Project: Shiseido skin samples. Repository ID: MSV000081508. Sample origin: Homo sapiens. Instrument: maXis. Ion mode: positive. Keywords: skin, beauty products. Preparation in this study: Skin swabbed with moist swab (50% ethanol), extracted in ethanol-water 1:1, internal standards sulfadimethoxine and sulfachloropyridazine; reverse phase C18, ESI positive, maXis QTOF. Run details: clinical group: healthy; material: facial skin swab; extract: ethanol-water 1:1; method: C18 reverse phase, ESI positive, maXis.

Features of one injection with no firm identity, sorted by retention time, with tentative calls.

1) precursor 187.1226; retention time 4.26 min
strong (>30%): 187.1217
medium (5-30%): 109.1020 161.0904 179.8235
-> Ion formula C10H16N2Na+; adduct and structure open. This ion alone may not settle the call.

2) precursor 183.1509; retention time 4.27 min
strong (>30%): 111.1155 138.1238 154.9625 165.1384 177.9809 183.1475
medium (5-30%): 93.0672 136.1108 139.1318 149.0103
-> Ion C10H19N2O+, likely [M+H]+ of C10H18N2O; structure open. This scan alone may not settle the call.
Peak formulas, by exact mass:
  111.1155: C8H15+ loss of C2H4N2O
  136.1108: C9H14N+ loss of CH5NO
  165.1384: C10H17N2+ loss of H2O
  183.1475: precursor

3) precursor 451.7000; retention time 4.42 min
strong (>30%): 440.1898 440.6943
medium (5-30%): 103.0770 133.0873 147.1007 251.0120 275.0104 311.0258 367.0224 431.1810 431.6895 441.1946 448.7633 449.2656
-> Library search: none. Formula: undetermined. Fragments with one fitting formula: 103.0770 C5H11O2+.

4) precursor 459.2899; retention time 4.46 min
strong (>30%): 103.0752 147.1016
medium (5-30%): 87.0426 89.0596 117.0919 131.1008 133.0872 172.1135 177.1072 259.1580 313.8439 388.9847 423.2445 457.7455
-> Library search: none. Candidate ion formulas, none certain: C23H43N2O5S+, score 0.11. Fragments with one fitting formula: 89.0596 C4H9O2+, 87.0426 C4H7O2+.

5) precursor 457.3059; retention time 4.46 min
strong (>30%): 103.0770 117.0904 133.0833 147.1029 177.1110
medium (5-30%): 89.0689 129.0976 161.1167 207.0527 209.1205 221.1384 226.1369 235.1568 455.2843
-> Tentative composition C21H45O10+. This scan alone may not settle the call. Some main peaks are unassigned, so the spectrum may be mixed.

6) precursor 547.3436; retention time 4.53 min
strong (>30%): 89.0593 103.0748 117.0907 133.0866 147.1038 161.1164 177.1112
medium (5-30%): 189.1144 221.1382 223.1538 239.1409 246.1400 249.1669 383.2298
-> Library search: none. Candidate ion formulas, none certain: C27H51N2O7S+, score 0.09. Fragments with one fitting formula: 89.0593 C4H9O2+.

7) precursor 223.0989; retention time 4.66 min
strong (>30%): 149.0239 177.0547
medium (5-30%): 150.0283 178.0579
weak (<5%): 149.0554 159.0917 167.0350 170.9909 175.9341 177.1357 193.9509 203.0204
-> Likely Diethyl phthalate, CCOC(=O)c1ccccc1C(=O)OCC (C12H14O4, [M+H]+). This scan alone may not settle the call.
Peak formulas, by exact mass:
  149.0239: C8H5O3+ loss of C4H10O
  167.0350: C8H7O4+ loss of C4H8
  177.0547: C10H9O3+ loss of C2H6O
Chance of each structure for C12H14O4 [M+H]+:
  Diethyl phthalate, CCOC(=O)c1ccccc1C(=O)OCC, p=72%
  other, p=28%

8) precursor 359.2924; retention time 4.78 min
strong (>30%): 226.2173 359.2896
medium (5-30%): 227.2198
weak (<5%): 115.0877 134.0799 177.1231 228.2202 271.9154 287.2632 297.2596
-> Tentative composition C19H39N2O4+.
Peak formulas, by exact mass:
  226.2173: C14H28NO+
  359.2896: precursor

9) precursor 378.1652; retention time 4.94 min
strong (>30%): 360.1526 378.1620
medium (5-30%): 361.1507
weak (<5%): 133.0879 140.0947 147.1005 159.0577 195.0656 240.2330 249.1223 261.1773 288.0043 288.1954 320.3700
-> Likely Reduced haloperidol, OC(CCCN1CCC(O)(c2ccc(Cl)cc2)CC1)c1ccc(F)cc1 (C21H25ClFNO2, [M+H]+).
Peak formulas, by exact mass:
  159.0577: C8H12ClO+
  288.1954: C18H26NO2+ loss of C3ClF
  360.1526: C21H24ClFNO+ loss of H2O
  378.1620: precursor
Chance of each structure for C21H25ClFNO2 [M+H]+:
  Reduced haloperidol, OC(CCCN1CCC(O)(c2ccc(Cl)cc2)CC1)c1ccc(F)cc1, p=73%
  other, p=27%

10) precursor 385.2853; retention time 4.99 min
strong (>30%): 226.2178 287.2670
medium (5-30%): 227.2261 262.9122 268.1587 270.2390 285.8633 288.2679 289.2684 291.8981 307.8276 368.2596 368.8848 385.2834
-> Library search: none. Candidate ion formulas, none certain: C24H37N2O2+, score 0.84. If right, neutral C24H36N2O2, [M+H]+. If C24H37N2O2+: main product ions: 368.2596 C24H34NO2+, 226.2178 C14H28NO+. Losses from the precursor: NH3 to 368.2596.

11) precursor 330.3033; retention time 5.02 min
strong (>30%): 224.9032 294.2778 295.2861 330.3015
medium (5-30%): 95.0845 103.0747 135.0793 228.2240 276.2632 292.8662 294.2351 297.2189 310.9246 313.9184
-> Tentative composition C19H40NO3+. This scan alone may not settle the call.

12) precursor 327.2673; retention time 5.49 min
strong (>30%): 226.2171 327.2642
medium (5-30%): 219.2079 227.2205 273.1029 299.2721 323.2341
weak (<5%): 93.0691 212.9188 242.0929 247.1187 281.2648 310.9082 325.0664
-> Ion C18H35N2O3+, likely [M+H]+ of C18H34N2O3; structure open. This scan alone may not settle the call.
Peak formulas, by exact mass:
  93.0691: C7H9+
  219.2079: C11H27N2O2+
  226.2171: C14H28NO+
  299.2721: C17H35N2O2+ loss of CO
  327.2642: precursor

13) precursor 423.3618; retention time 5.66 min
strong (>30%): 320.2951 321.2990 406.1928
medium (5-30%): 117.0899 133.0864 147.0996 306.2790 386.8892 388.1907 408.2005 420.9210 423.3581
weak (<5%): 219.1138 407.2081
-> Tentative composition C25H47N2O3+. This scan alone may not settle the call.
Peak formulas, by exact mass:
  117.0899: C6H13O2+
  306.2790: C20H36NO+
  320.2951: C21H38NO+
  423.3581: precursor
Chance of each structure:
  CCCCCCC(O)CC=CCCCCCCCC(=O)NCCC[N+](C)(C)CC(=O)[O-] as [M+H-H2O]+, p=27%
  CCCCCC=CCC=CCCCCCCCC(=O)NCCC[N+](C)(C)CC(=O)[O-] as [M+H]+, p=4%
  other, p=69%

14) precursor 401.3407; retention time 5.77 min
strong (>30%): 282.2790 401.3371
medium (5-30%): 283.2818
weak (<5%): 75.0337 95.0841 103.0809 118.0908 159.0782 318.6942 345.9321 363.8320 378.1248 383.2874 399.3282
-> Tentatively CCCCCCCCCCCCCCCC(=O)NCCN(CCO)CC(=O)O or a related isomer (C22H44N2O4, [M+H]+). Class: Carboxylic acids and derivatives. This scan alone may not settle the call.
Peak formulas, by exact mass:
  282.2790: C18H36NO+
  401.3371: precursor
Chance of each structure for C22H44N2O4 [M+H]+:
  CCCCCCCCCCCCCCCC(=O)NCCN(CCO)CC(=O)O, p=53%
  other, p=47%

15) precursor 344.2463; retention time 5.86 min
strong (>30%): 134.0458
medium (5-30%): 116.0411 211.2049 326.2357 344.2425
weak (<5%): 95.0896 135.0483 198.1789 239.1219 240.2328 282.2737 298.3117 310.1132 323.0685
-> Tentative composition C18H34NO5+. This scan alone may not settle the call.
Peak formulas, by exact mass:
  134.0458: C4H8NO4+
  211.2049: C14H27O+
  326.2357: C18H32NO4+ loss of H2O
  344.2425: precursor
Chance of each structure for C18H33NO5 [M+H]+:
  N-Myristoyl Aspartic acid, CCCCCCCCCCCCCC(=O)NC(CC(=O)O)C(=O)O, p=34%
  other, p=66%

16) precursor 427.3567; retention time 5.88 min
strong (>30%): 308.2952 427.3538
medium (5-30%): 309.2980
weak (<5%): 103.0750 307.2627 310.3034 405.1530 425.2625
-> Tentatively CCCCCCCCC=CCCCCCCCC(=O)NCCN(CCO)CC(=O)O or a related isomer (C24H46N2O4, [M+H]+). Class: Carboxylic acids and derivatives.
Peak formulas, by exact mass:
  308.2952: C20H38NO+
  427.3538: precursor
Chance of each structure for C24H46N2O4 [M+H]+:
  CCCCCCCCC=CCCCCCCCC(=O)NCCN(CCO)CC(=O)O, p=68%
  CCCCCCCCC=CCCCCCCCC(=O)NCC[N+]([O-])(CC)CC(=O)O (in silico), p=3%
  other, p=29%

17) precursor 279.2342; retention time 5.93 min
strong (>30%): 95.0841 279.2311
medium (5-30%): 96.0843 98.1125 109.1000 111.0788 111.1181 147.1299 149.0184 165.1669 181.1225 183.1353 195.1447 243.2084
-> Tentative composition C18H31O2+.

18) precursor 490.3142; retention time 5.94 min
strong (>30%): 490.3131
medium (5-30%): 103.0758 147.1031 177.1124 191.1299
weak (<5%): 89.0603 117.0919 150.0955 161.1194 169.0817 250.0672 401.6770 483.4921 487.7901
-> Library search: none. Formula: undetermined. Fragments with one fitting formula: 89.0603 C4H9O2+.

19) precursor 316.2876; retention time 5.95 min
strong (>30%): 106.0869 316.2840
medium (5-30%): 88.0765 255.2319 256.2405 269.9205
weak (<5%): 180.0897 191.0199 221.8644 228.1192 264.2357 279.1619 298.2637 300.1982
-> Tentative composition C18H38NO3+. This scan alone may not settle the call.
Peak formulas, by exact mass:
  88.0765: C4H10NO+
  106.0869: C4H12NO2+
  255.2319: C16H31O2+ loss of C2H7NO
  316.2840: precursor
Chance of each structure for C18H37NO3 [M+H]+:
  N,N-bis(2-hydroxyethyl)tetradecanamide, CCCCCCCCCCCCCC(=O)N(CCO)CCO, p=22%
  other, p=78%

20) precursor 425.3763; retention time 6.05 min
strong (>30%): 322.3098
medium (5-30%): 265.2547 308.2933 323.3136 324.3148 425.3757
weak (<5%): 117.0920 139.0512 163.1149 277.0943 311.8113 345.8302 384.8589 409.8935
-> Tentatively CCCCCCCCC=CCCCCCCCC(=O)NCCC[N+](C)(C)CC(=O)[O-] or a related isomer (C25H48N2O3, [M+H]+). This scan alone may not settle the call.
Peak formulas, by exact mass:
  265.2547: C18H33O+
  308.2933: C20H38NO+
  322.3098: C21H40NO+
  425.3757: precursor
Chance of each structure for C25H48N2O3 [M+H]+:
  CCCCCCCCC=CCCCCCCCC(=O)NCCC[N+](C)(C)CC(=O)[O-], p=63%
  other, p=37%

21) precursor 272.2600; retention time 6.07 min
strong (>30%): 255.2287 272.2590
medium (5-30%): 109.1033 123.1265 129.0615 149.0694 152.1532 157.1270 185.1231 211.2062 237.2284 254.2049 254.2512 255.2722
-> Tentative composition C16H34NO2+.

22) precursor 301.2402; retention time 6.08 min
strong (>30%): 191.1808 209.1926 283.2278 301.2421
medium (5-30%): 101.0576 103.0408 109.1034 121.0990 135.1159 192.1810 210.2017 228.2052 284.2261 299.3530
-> Tentatively the lipid MG 14:1 (C17H32O4, [M+H]+). This scan alone may not settle the call.
Peak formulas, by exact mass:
  103.0408: C4H7O3+
  135.1159: C10H15+
  191.1808: C14H23+
  209.1926: C14H25O+ loss of C3H8O3
  283.2278: C17H31O3+ loss of H2O

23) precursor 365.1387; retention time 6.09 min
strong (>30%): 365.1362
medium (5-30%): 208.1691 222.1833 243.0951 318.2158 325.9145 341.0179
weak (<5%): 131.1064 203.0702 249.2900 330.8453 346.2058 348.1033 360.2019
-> Tentative composition C20H22NaO5+. This ion alone may not settle the call.

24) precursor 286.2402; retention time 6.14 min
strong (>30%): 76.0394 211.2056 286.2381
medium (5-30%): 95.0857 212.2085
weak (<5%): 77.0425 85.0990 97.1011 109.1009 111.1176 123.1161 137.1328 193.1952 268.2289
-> [M+H]+ of C16H31NO3; probably Gly-C14:0, CCCCCCCCCCCCCC(=O)NCC(=O)O or a near isomer. Class: Carboxylic acids and derivatives.
Peak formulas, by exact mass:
  76.0394: C2H6NO2+
  95.0857: C7H11+
  109.1009: C8H13+
  211.2056: C14H27O+ loss of C2H5NO2
  268.2289: C16H30NO2+ loss of H2O
  286.2381: precursor
Chance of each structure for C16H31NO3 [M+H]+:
  Gly-C14:0, CCCCCCCCCCCCCC(=O)NCC(=O)O, p=87%
  other, p=13%

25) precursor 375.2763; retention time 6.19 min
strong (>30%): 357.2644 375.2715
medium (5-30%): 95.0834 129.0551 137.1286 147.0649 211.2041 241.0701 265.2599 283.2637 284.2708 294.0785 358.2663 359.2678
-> Tentative composition C20H39O6+.
Peak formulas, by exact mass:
  129.0551: C6H9O3+
  147.0649: C6H11O4+
  211.2041: C14H27O+
  283.2637: C18H35O2+ loss of C2H4O4
  357.2644: C20H37O5+ loss of H2O
  375.2715: precursor

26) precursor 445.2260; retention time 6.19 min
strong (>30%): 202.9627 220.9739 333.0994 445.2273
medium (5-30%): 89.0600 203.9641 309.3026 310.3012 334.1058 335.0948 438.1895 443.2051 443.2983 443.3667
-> [M+Na]+ of C20H38O7S; best candidate, uncertain: Docusate, CCCCC(CC)COC(=O)CC(C(=O)OCC(CC)CCCC)S(=O)(=O)O. Class: Fatty Acyls. This scan alone may not settle the call.
Peak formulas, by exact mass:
  89.0600: C4H9O2+
  333.0994: C12H22NaO7S+
  445.2273: precursor
Chance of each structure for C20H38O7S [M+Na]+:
  Docusate, CCCCC(CC)COC(=O)CC(C(=O)OCC(CC)CCCC)S(=O)(=O)O, p=60%
  CCC(C)CC(C)(C)OC(=O)CC(C(=O)OC(C)(C)CC(C)CC)S(=O)(=O)O, p=5%
  CCCCCC(C)(C)OC(=O)CC(C(=O)OC(C)(C)CCCCC)S(=O)(=O)O, p=4%
  CCCC(C)C(CC)OC(=O)CC(C(=O)OC(CC)C(C)CCC)S(=O)(=O)O, p=3%
  other, p=28%

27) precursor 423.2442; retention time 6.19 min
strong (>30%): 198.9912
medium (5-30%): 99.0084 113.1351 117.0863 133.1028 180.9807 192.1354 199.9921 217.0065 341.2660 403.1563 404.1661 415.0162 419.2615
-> [M+H]+ of C20H38O7S; best candidate, uncertain: Docusate, CCCCC(CC)COC(=O)CC(C(=O)OCC(CC)CCCC)S(=O)(=O)O. Class: Fatty Acyls.
Peak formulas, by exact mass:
  99.0084: C4H3O3+
  180.9807: C4H5O6S+
  198.9912: C4H7O7S+
  341.2660: C20H37O4+ loss of H2O3S
Chance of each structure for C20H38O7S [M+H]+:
  Docusate, CCCCC(CC)COC(=O)CC(C(=O)OCC(CC)CCCC)S(=O)(=O)O, p=56%
  other, p=44%

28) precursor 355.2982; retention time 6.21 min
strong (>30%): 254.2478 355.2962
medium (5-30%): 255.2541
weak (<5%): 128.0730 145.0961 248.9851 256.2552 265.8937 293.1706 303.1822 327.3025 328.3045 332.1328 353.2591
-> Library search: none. Candidate ion formulas, none certain: C20H39N2O3+, score 0.20.

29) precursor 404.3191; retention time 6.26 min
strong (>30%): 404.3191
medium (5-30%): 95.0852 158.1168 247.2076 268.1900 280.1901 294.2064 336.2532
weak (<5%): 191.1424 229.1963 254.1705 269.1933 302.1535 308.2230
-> Tentative composition C25H42NO3+. This scan alone may not settle the call.
Peak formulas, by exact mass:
  95.0852: C7H11+
  158.1168: C8H16NO2+
  191.1424: C13H19O+
  229.1963: C17H25+
  247.2076: C17H27O+
  268.1900: C15H26NO3+
  280.1901: C16H26NO3+
  294.2064: C17H28NO3+
  308.2230: C18H30NO3+ loss of C7H12
  336.2532: C20H34NO3+ loss of C5H8
  404.3191: precursor
Chance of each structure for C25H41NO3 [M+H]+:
  CC(C)(C)c1cc(CCCOC(=O)CNC2CCCCC2)cc(C(C)(C)C)c1O, p=24%
  other, p=76%
